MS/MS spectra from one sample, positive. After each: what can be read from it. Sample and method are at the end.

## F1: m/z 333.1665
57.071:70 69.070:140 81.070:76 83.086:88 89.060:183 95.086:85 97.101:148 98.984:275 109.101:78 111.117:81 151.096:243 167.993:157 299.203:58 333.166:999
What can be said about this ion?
Best ion formula, uncertain: C17H26NaO5+. (p = 0.65). Elutes at 4.5 min.
Peak formulas, by exact mass: 57.071 C4H9+ | 69.070 C5H9+ | 81.070 C6H9+ | 83.086 C6H11+ | 95.086 C7H11+ | 97.101 C7H13+ | 109.101 C8H13+ | 111.117 C8H15+ | 151.096 C6H15O4+ | 333.166 precursor

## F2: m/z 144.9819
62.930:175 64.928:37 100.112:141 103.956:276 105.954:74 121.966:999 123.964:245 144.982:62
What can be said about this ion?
Likely inorganic or metal-containing ion. (p = 0.80). Elutes at 4.9 min.

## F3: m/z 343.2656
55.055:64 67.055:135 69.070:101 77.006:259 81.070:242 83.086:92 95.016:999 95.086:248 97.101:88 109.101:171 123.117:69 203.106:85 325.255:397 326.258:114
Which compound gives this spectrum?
Best ion formula, uncertain: C20H39O2S+. (p = 0.62). Elutes at 4.6 min.
Peak formulas, by exact mass: 55.055 C4H7+ | 67.055 C5H7+ | 69.070 C5H9+ | 77.006 C2H5OS+ | 81.070 C6H9+ | 83.086 C6H11+ | 95.016 C2H7O2S+ | 95.086 C7H11+ | 97.101 C7H13+ | 109.101 C8H13+
Candidates for C20H38O2S [M+H]+, with the chance of each: CCCCCC=CCC=CCCCCCCCCS(=O)CCO (in silico) 16% | other 84%

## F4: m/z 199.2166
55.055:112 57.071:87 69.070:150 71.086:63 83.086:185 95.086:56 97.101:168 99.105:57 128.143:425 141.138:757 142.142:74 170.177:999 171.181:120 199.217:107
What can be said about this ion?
Best ion formula, uncertain: C12H27N2+. The call may need more than this one scan. (p = 0.73). Elutes at 5.0 min.
Peak formulas, by exact mass: 55.055 C4H7+ | 57.071 C4H9+ | 69.070 C5H9+ | 71.086 C5H11+ | 83.086 C6H11+ | 95.086 C7H11+ | 97.101 C7H13+ | 128.143 C8H18N+ | 141.138 C8H17N2+ | 199.217 precursor

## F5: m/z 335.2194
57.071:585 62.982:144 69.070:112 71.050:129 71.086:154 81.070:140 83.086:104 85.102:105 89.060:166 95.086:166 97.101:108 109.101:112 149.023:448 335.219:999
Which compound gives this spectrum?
Fragments with one fitting formula: 109.101 C8H13+, 97.101 C7H13+, 95.086 C7H11+, 89.060 C4H9O2+, 85.102 C6H13+, 83.086 C6H11+, 81.070 C6H9+, 71.086 C5H11+, 71.050 C4H7O+. No confident formula. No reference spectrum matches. Elutes at 5.5 min.

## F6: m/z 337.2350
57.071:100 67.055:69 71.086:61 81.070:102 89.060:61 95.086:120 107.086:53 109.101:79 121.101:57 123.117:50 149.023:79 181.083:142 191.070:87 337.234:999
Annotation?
Best ion formula, uncertain: C18H34NaO4+. This ion alone may not settle the call. (p = 0.71). Elutes at 5.1 min.
Peak formulas, by exact mass: 57.071 C4H9+ | 67.055 C5H7+ | 71.086 C5H11+ | 81.070 C6H9+ | 95.086 C7H11+ | 107.086 C8H11+ | 109.101 C8H13+ | 181.083 C8H14NaO3+ | 337.234 precursor

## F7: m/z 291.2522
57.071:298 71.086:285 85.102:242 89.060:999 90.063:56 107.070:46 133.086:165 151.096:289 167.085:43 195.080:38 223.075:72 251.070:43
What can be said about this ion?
[M+H]+ of C16H34O4; a weak lead is 2-[2-(2-decoxyethoxy)ethoxy]ethanol, CCCCCCCCCCOCCOCCOCCO or something close to it. (p = 0.53). Elutes at 5.3 min.
Peak formulas, by exact mass: 57.071 C4H9+ | 71.086 C5H11+ | 85.102 C6H13+ | 107.070 C4H11O3+ | 151.096 C6H15O4+
Candidates for C16H34O4 [M+H]+, with the chance of each: 2-[2-(2-decoxyethoxy)ethoxy]ethanol, CCCCCCCCCCOCCOCCOCCO 53% | 2-[2-(2-decan-2-yloxyethoxy)ethoxy]ethanol, CCCCCCCCC(C)OCCOCCOCCO 4% | other 43%

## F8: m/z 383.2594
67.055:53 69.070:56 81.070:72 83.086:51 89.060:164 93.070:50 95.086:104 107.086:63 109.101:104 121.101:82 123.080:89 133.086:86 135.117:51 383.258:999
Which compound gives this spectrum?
Best ion formula, uncertain: C25H35O3+. (p = 0.80). Elutes at 4.5 min.
Peak formulas, by exact mass: 67.055 C5H7+ | 69.070 C5H9+ | 81.070 C6H9+ | 83.086 C6H11+ | 93.070 C7H9+ | 95.086 C7H11+ | 107.086 C8H11+ | 109.101 C8H13+ | 123.080 C8H11O+ | 383.258 precursor

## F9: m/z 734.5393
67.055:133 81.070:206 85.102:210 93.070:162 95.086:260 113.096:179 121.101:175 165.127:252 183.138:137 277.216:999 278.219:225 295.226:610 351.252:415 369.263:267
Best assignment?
Fragments with one fitting formula: 165.127 C11H17O+, 113.096 C7H13O+, 95.086 C7H11+, 93.070 C7H9+, 85.102 C6H13+, 81.070 C6H9+. No confident formula. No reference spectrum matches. Elutes at 5.3 min.

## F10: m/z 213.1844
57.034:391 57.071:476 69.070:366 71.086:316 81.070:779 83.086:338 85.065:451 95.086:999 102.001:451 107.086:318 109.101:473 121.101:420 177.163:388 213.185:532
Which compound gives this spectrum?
Likely formula C13H24O2 ([M+H]+, ion C13H25O2+). (p = 0.90). Elutes at 4.5 min.
Peak formulas, by exact mass: 57.034 C3H5O+ | 57.071 C4H9+ | 69.070 C5H9+ | 71.086 C5H11+ | 81.070 C6H9+ | 83.086 C6H11+ | 85.065 C5H9O+ | 95.086 C7H11+ | 107.086 C8H11+ | 109.101 C8H13+ | 177.163 C13H21+ | 213.185 precursor

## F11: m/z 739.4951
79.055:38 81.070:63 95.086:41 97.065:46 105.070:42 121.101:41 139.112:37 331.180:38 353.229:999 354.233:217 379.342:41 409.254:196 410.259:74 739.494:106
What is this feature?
Best ion formula, uncertain: C39H72NaO11+. (p = 0.66). Elutes at 5.6 min.
Peak formulas, by exact mass: 81.070 C6H9+ | 95.086 C7H11+ | 97.065 C6H9O+ | 105.070 C8H9+ | 353.229 C18H34NaO5+ | 739.494 precursor

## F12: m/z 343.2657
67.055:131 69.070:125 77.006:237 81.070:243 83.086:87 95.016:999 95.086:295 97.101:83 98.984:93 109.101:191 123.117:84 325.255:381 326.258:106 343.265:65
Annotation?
Best ion formula, uncertain: C20H39O2S+. (p = 0.62). Elutes at 4.5 min.
Peak formulas, by exact mass: 67.055 C5H7+ | 69.070 C5H9+ | 77.006 C2H5OS+ | 81.070 C6H9+ | 83.086 C6H11+ | 95.016 C2H7O2S+ | 95.086 C7H11+ | 97.101 C7H13+ | 109.101 C8H13+ | 343.265 precursor
Candidates for C20H38O2S [M+H]+, with the chance of each: CCCCCC=CCC=CCCCCCCCCS(=O)CCO (in silico) 16% | other 84%

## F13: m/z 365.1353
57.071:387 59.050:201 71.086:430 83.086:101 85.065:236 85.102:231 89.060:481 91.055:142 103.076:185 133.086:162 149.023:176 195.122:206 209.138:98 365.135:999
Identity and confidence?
Best ion formula, uncertain: C20H22NaO5+. The call may need more than this one scan. (p = 0.57). Elutes at 5.6 min.
Peak formulas, by exact mass: 57.071 C4H9+ | 59.050 C3H7O+ | 71.086 C5H11+ | 83.086 C6H11+ | 85.065 C5H9O+ | 85.102 C6H13+ | 91.055 C7H7+ | 103.076 C5H11O2+ | 149.023 C8H5O3+ | 365.135 precursor

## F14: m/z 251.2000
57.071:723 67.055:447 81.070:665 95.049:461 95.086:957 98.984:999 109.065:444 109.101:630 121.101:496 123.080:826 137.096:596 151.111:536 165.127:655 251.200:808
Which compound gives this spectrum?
Composition C16H27O2+; not identified further. (p = 1.00). Elutes at 5.3 min.
Peak formulas, by exact mass: 57.071 C4H9+ | 67.055 C5H7+ | 81.070 C6H9+ | 95.049 C6H7O+ | 95.086 C7H11+ | 109.065 C7H9O+ | 109.101 C8H13+ | 123.080 C8H11O+ | 137.096 C9H13O+ | 151.111 C10H15O+ | 165.127 C11H17O+ | 251.200 precursor

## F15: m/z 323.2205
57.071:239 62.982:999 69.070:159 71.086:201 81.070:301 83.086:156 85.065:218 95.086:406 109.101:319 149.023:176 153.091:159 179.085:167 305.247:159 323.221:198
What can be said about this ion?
Best ion formula, uncertain: C19H31O4+. (p = 0.59). Elutes at 5.2 min.
Peak formulas, by exact mass: 57.071 C4H9+ | 69.070 C5H9+ | 71.086 C5H11+ | 81.070 C6H9+ | 83.086 C6H11+ | 85.065 C5H9O+ | 95.086 C7H11+ | 109.101 C8H13+ | 149.023 C8H5O3+ | 153.091 C9H13O2+ | 323.221 precursor

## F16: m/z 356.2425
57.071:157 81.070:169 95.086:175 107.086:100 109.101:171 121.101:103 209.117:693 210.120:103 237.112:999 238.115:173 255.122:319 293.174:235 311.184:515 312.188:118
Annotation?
Likely formula C19H30O5 ([M+NH4]+, ion C19H34NO5+). Elutes at 4.5 min.

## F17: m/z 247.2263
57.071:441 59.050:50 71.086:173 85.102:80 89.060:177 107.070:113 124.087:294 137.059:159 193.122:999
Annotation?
Best ion formula, uncertain: C14H31O3+. Elutes at 5.4 min.

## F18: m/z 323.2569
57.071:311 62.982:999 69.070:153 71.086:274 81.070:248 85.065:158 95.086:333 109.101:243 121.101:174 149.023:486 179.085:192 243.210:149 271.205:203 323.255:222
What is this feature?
Likely formula C20H34O3 ([M+H]+, ion C20H35O3+). (p = 0.72). Elutes at 5.2 min.
Peak formulas, by exact mass: 57.071 C4H9+ | 69.070 C5H9+ | 71.086 C5H11+ | 81.070 C6H9+ | 85.065 C5H9O+ | 95.086 C7H11+ | 109.101 C8H13+ | 243.210 C18H27+ | 271.205 C19H27O+ | 323.255 precursor

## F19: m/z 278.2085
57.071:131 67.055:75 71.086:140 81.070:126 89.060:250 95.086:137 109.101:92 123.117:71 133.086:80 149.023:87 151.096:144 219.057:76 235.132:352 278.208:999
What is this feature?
Composition C15H29NNaO2+; not identified further. This ion alone may not settle the call. (p = 0.98). Elutes at 4.6 min.
Peak formulas, by exact mass: 57.071 C4H9+ | 67.055 C5H7+ | 71.086 C5H11+ | 81.070 C6H9+ | 95.086 C7H11+ | 109.101 C8H13+ | 278.208 precursor

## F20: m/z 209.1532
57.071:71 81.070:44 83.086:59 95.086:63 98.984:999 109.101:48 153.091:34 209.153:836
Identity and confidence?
Best ion formula, uncertain: C13H21O2+. Some main peaks are unassigned, so the spectrum may be mixed. Elutes at 5.3 min.

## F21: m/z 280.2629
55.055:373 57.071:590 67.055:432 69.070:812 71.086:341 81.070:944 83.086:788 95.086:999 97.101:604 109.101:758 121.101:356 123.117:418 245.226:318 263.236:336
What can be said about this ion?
Composition C18H34NO+; not identified further. Likely class: Fatty Acyls. (p = 1.00). Elutes at 5.0 min.
Peak formulas, by exact mass: 55.055 C4H7+ | 57.071 C4H9+ | 67.055 C5H7+ | 69.070 C5H9+ | 71.086 C5H11+ | 81.070 C6H9+ | 83.086 C6H11+ | 95.086 C7H11+ | 97.101 C7H13+ | 109.101 C8H13+ | 245.226 C18H29+ | 263.236 C18H31O+

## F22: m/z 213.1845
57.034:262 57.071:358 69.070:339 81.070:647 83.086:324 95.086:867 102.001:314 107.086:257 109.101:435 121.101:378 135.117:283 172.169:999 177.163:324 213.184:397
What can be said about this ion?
Likely formula C13H24O2 ([M+H]+, ion C13H25O2+). (p = 0.88). Elutes at 4.3 min.
Peak formulas, by exact mass: 57.034 C3H5O+ | 57.071 C4H9+ | 69.070 C5H9+ | 81.070 C6H9+ | 83.086 C6H11+ | 95.086 C7H11+ | 107.086 C8H11+ | 109.101 C8H13+ | 177.163 C13H21+ | 213.184 precursor

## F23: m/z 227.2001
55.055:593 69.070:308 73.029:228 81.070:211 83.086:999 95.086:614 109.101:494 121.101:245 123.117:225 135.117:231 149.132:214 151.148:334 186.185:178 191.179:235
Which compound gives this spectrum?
Likely formula C14H26O2 ([M+H]+, ion C14H27O2+). (p = 0.86). Elutes at 4.7 min.
Peak formulas, by exact mass: 55.055 C4H7+ | 69.070 C5H9+ | 73.029 C3H5O2+ | 81.070 C6H9+ | 83.086 C6H11+ | 95.086 C7H11+ | 109.101 C8H13+ | 149.132 C11H17+ | 151.148 C11H19+ | 191.179 C14H23+
Candidates for C14H26O2 [M+H]+, with the chance of each: oxacyclopentadecan-8-one, O=C1CCCCCCCOCCCCCC1 6% | 14-hydroxytetradec-9-en-2-one, CC(=O)CCCCCCC=CCCCCO 5% | tetradeca-5,9-diene-1,14-diol, OCCCCC=CCCC=CCCCCO 4% | other 85%

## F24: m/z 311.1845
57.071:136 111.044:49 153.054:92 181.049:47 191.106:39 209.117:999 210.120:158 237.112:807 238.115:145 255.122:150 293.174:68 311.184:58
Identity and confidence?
Likely formula C17H26O5 ([M+H]+, ion C17H27O5+). (p = 0.81). Elutes at 4.4 min.
Peak formulas, by exact mass: 57.071 C4H9+ | 111.044 C6H7O2+ | 153.054 C8H9O3+ | 181.049 C9H9O4+ | 209.117 C12H17O3+ | 237.112 C13H17O4+ | 255.122 C13H19O5+ | 311.184 precursor

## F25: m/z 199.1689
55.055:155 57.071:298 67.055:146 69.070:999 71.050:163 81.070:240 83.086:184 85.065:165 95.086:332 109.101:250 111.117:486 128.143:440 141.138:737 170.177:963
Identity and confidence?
Likely formula C12H22O2 ([M+H]+, ion C12H23O2+). (p = 0.78). Elutes at 4.4 min.
Peak formulas, by exact mass: 55.055 C4H7+ | 57.071 C4H9+ | 67.055 C5H7+ | 69.070 C5H9+ | 71.050 C4H7O+ | 81.070 C6H9+ | 83.086 C6H11+ | 85.065 C5H9O+ | 95.086 C7H11+ | 109.101 C8H13+ | 111.117 C8H15+

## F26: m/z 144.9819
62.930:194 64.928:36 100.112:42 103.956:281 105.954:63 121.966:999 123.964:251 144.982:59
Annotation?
Likely inorganic or metal-containing ion. (p = 0.80). Elutes at 5.3 min.

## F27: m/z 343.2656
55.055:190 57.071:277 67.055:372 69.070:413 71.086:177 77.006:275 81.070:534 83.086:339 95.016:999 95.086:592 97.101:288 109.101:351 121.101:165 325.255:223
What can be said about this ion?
Best ion formula, uncertain: C20H39O2S+. (p = 0.59). Elutes at 5.0 min.
Peak formulas, by exact mass: 55.055 C4H7+ | 57.071 C4H9+ | 67.055 C5H7+ | 69.070 C5H9+ | 71.086 C5H11+ | 77.006 C2H5OS+ | 81.070 C6H9+ | 83.086 C6H11+ | 95.016 C2H7O2S+ | 95.086 C7H11+ | 97.101 C7H13+ | 109.101 C8H13+

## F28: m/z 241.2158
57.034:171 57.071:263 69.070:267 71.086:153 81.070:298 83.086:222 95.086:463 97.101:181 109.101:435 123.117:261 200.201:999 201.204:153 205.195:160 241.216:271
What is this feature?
Composition C15H29O2+; not identified further. (p = 1.00). Elutes at 5.4 min.
Peak formulas, by exact mass: 57.034 C3H5O+ | 57.071 C4H9+ | 69.070 C5H9+ | 71.086 C5H11+ | 81.070 C6H9+ | 83.086 C6H11+ | 95.086 C7H11+ | 97.101 C7H13+ | 109.101 C8H13+ | 205.195 C15H25+ | 241.216 precursor

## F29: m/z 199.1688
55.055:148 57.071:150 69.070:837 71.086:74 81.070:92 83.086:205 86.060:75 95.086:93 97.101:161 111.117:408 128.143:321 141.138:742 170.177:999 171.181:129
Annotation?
Likely formula C12H22O2 ([M+H]+, ion C12H23O2+). Elutes at 4.6 min.

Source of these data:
Mass spectrometer: Q Exactive
Run type: blank
Study: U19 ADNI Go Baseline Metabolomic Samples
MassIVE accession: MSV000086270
